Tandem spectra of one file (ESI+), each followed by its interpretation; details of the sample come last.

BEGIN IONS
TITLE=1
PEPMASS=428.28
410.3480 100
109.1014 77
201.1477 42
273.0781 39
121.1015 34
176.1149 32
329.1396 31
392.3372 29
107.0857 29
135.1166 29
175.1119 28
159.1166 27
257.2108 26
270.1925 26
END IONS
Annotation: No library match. No formula scored well. Small ions: 159.1166 C12H15+, 135.1166 C10H15+, 109.1014 C8H13+, 107.0857 C8H11+. Elutes at 445 s.

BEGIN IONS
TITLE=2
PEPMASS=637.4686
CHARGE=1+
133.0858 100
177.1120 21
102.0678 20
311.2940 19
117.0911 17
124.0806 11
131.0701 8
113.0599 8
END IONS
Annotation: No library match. No formula scored well. Small ions: 117.0911 C6H13O2+, 113.0599 C6H9O2+. Elutes at 446 s.

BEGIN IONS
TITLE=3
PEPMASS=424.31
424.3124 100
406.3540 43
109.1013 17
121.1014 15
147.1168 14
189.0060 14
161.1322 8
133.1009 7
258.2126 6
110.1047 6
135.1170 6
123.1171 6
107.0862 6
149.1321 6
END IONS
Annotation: Best ion formula, uncertain: C23H44NaO5+. The selected precursor is its M+1 isotope peak. Elutes at 446 s.

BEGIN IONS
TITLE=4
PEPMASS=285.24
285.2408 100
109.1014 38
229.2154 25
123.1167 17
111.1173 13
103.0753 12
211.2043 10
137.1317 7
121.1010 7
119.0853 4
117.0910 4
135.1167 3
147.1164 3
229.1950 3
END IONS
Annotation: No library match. No formula scored well. Small ions: 137.1317 C10H17+. Elutes at 446 s.

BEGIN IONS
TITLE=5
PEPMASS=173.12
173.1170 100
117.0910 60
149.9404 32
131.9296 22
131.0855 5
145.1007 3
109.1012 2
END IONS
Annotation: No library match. No formula scored well. Small ions: 145.1007 C11H13+, 131.0855 C10H11+. Elutes at 447 s.

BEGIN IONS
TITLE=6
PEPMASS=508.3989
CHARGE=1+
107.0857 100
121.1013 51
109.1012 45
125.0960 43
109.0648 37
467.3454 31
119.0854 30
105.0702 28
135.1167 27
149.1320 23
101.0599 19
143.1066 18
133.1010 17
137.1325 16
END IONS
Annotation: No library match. No formula scored well. Small ions: 149.1320 C11H17+, 143.1066 C8H15O2+, 137.1325 C10H17+, 135.1167 C10H15+, 133.1010 C10H13+, 119.0854 C9H11+, 109.1012 C8H13+, 109.0648 C7H9O+, 107.0857 C8H11+, 105.0702 C8H9+, 101.0599 C5H9O2+. Elutes at 447 s.

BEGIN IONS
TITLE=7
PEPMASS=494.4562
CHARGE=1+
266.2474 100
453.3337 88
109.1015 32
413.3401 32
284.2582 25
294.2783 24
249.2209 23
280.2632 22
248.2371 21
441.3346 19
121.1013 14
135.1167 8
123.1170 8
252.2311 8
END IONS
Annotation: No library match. No formula scored well. Small ions: 135.1167 C10H15+, 123.1170 C9H15+, 109.1015 C8H13+. Elutes at 450 s.

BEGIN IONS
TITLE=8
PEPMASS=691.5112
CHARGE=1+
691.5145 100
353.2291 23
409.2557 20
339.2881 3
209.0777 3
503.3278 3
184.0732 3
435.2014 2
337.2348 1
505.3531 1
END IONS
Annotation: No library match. No formula scored well. Elutes at 450 s.

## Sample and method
Listed for the study as a whole: Homo sapiens, Felis catus
Instrument: qExactive
Extract: 70% methanol swab extract
Method: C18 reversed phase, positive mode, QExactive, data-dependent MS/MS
Study: Fermentation Festival Samples GNPS
Accession: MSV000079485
